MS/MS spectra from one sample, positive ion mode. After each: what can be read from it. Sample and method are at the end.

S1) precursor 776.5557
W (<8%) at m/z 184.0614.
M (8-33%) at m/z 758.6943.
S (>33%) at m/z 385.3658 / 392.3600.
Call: The ion is C45H79NO7P+. A better scan would help confirm this. tR 3484 s.

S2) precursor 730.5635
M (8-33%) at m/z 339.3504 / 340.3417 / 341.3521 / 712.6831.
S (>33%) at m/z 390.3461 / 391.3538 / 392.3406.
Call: Tentative composition C41H79NO7P+. The selected precursor is its M+2 isotope peak. tR 3485 s.

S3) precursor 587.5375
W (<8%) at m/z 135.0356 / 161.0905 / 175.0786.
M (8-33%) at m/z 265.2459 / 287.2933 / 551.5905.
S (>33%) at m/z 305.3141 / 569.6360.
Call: Tentative composition C39H71O3+. A better scan would help confirm this. Some main peaks are unassigned, so the spectrum may be mixed. tR 3486 s.

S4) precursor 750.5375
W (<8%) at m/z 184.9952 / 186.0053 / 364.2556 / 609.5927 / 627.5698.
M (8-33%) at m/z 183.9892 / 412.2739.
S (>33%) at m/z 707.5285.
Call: The ion is C41H78NNaO7P+. A better scan would help confirm this. tR 3489 s.

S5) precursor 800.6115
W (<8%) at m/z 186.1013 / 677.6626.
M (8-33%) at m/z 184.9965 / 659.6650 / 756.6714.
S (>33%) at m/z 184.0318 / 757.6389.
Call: A weak lead: PE 40:2, C45H86NO8P, [M+H]+. A better scan would help confirm this. tR 3490 s.

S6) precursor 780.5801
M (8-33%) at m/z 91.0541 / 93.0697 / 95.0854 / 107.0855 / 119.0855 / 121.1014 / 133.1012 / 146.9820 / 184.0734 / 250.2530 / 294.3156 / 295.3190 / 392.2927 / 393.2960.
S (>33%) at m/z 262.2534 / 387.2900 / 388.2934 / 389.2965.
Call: Tentative composition C45H81NO7P+. The selected precursor is its M+2 isotope peak. tR 3507 s.

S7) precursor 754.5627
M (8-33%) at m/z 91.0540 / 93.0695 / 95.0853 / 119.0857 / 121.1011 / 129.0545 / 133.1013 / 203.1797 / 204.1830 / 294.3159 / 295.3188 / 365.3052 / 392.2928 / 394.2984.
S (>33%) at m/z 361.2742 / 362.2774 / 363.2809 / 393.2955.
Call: Low-mass fragments fit 133.1013 C10H13+, 129.0545 C6H9O3+, 121.1011 C9H13+, 119.0857 C9H11+, 95.0853 C7H11+, 93.0695 C7H9+, 91.0540 C7H7+. tR 3514 s.

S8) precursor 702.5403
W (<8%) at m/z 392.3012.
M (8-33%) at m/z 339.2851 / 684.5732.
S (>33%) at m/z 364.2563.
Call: The ion is C39H77NO7P+. Some main peaks are unassigned, so the spectrum may be mixed. tR 3520 s.

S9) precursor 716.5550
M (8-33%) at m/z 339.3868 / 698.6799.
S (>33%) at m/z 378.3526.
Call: The ion is C40H79NO7P+. A better scan would help confirm this. tR 3521 s.

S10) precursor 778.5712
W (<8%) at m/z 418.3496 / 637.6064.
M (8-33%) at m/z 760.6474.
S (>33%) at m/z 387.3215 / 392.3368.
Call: The ion is C45H81NO7P+. A better scan would help confirm this. tR 3524 s.

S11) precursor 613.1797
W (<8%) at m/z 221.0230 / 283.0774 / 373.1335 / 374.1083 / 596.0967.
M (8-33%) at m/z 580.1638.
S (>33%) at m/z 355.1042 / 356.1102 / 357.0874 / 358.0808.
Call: Candidate ion formulas, none certain: C33H29N2O10+, score 0.20. tR 3525 s.

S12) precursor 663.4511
M (8-33%) at m/z 439.2040 [C26H32O4P+] / 607.3916 [C38H56O4P+].
S (>33%) at m/z 495.2663 [C30H40O4P+] / 551.3290 [C34H48O4P+].
Call: [M+H]+ of C42H63O4P; probably Tris(2,4-di-tert-butylphenyl)phosphate, CC(C)(C)c1ccc(OP(=O)(Oc2ccc(C(C)(C)C)cc2C(C)(C)C)Oc2ccc(C(C)(C)C)cc2C(C)(C)C)c(C(C)(C)C)c1 or a near isomer. Likely class: Organic phosphoric acids and derivatives. tR 3527 s.
Ranked candidates for C42H63O4P [M+H]+: Tris(2,4-di-tert-butylphenyl)phosphate, CC(C)(C)c1ccc(OP(=O)(Oc2ccc(C(C)(C)C)cc2C(C)(C)C)Oc2ccc(C(C)(C)C)cc2C(C)(C)C)c(C(C)(C)C)c1, p=0.40; tris(3,5-ditert-butylphenyl) phosphate, CC(C)(C)c1cc(OP(=O)(Oc2cc(C(C)(C)C)cc(C(C)(C)C)c2)Oc2cc(C(C)(C)C)cc(C(C)(C)C)c2)cc(C(C)(C)C)c1, p=0.04; none of these, p=0.56

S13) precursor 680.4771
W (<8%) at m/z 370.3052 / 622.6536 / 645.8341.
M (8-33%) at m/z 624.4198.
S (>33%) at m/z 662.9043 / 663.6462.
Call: Tentative composition C42H67NO4P+. This ion alone may not settle the call. Some main peaks are unassigned, so the spectrum may be mixed. tR 3529 s.

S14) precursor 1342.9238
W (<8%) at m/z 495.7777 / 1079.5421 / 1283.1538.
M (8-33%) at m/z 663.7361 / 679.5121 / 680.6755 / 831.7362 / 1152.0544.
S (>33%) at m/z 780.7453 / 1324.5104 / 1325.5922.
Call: Tentative composition C84H130NO8P2+. This ion alone may not settle the call. Some main peaks are unassigned, so the spectrum may be mixed. tR 3532 s.

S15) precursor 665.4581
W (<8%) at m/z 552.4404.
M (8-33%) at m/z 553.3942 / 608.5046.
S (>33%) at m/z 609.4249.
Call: Tentative composition C42H64O4P+. The selected precursor is its M+2 isotope peak. tR 3532 s.

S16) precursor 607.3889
M (8-33%) at m/z 495.3525.
S (>33%) at m/z 551.3633 [C35H52O3P+].
Call: Likely formula C38H55O4P ([M+H]+, ion C38H56O4P+). A better scan would help confirm this. tR 3533 s.
Ranked candidates for C38H55O4P [M+H]+: CC(C)(C)c1ccc(OP(=O)(Oc2ccc(C(C)(C)C)cc2C(C)(C)C)Oc2ccc(C(C)(C)C)cc2C(C)(C)C)cc1 (in silico), p=0.13; (2-tert-butylphenyl) bis(2,4-ditert-butylphenyl) phosphate, CC(C)(C)c1ccc(OP(=O)(Oc2ccccc2C(C)(C)C)Oc2ccc(C(C)(C)C)cc2C(C)(C)C)c(C(C)(C)C)c1, p=0.03; none of these, p=0.84

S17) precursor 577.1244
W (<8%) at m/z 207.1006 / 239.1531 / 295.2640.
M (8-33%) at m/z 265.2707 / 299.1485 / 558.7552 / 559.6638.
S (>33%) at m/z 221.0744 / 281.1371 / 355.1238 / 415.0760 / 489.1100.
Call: Likely siloxane background ion. A better scan would help confirm this. tR 3533 s.

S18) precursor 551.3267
W (<8%) at m/z 327.0786 [C18H16O4P+] / 440.2081 / 496.2691.
M (8-33%) at m/z 383.1417 [C22H24O4P+].
S (>33%) at m/z 439.2042 [C26H32O4P+] / 495.2667 [C30H40O4P+].
Call: Tentatively bis(2,4-ditert-butylphenyl) phenyl phosphate, CC(C)(C)c1ccc(OP(=O)(Oc2ccccc2)Oc2ccc(C(C)(C)C)cc2C(C)(C)C)c(C(C)(C)C)c1 (C34H47O4P, [M+H]+). Likely class: Organic phosphoric acids and derivatives. tR 3535 s.
Ranked candidates for C34H47O4P [M+H]+: bis(2,4-ditert-butylphenyl) phenyl phosphate, CC(C)(C)c1ccc(OP(=O)(Oc2ccccc2)Oc2ccc(C(C)(C)C)cc2C(C)(C)C)c(C(C)(C)C)c1, p=0.55; none of these, p=0.45

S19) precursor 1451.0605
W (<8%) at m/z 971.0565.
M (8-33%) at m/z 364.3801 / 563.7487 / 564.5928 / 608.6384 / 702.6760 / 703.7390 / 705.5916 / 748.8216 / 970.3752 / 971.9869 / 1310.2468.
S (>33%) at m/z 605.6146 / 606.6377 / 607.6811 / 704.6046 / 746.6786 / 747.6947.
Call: Tentative composition C79H154NO17P2+. A better scan would help confirm this. Some main peaks are unassigned, so the spectrum may be mixed. tR 3537 s.

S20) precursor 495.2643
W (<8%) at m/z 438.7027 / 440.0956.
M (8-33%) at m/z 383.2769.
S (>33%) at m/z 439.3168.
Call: The ion is C30H40O4P+. A better scan would help confirm this. Some main peaks are unassigned, so the spectrum may be mixed. tR 3538 s.

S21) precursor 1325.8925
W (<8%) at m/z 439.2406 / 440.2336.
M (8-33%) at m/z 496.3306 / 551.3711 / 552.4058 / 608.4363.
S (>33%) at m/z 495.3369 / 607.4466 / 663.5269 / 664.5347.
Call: Tentative composition C84H127O8P2+. This ion alone may not settle the call. Some main peaks are unassigned, so the spectrum may be mixed. tR 3539 s.

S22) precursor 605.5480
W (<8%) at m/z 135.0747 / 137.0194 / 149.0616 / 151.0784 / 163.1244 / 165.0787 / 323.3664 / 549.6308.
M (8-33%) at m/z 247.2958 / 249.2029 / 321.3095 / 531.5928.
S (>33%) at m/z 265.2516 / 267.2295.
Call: Tentative composition C39H73O4+. tR 3541 s.

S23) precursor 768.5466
W (<8%) at m/z 97.1011 [C7H13+] / 111.1169 [C8H15+] / 121.1013 [C9H13+] / 123.1170 [C9H15+] / 135.1170 [C10H15+] / 145.9981 [C2H6NNaO3P+] / 265.2530 [C18H33O+] / 443.2538 [C21H41NaO6P+] / 461.2644 [C21H43NaO7P+].
M (8-33%) at m/z 95.0854 [C7H11+] / 109.1012 [C8H13+] / 146.9821 [C2H5NaO4P+] / 184.0735 / 441.2385 [C21H39NaO6P+] / 627.5333 [C39H72NaO4+].
S (>33%) at m/z 120.9663 / 164.0086 [C2H8NNaO4P+] / 605.5515 [C39H73O4+].
Call: The ion is C41H80NNaO8P+. tR 3542 s.

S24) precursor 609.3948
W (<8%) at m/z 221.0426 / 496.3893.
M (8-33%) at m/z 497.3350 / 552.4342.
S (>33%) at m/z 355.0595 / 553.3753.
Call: Tentative composition C38H56O4P+. The selected precursor is its M+2 isotope peak. tR 3546 s.

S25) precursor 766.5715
W (<8%) at m/z 389.3320 / 392.3512 [C25H46NO2+] / 625.6132 / 668.5615.
M (8-33%) at m/z 361.3171 / 378.3179 / 707.5982 / 748.6614.
S (>33%) at m/z 406.3675 [C26H48NO2+].
Call: Tentative composition C44H81NO7P+. A better scan would help confirm this. tR 3555 s.

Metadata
Organism or sample type: Homo sapiens
MS platform: LTQ Orbitrap Velos
Sample: method: lipidomics, positive mode; time: 24 hours; treatment: mock infection; material: Calu-3 2B4 cells
Data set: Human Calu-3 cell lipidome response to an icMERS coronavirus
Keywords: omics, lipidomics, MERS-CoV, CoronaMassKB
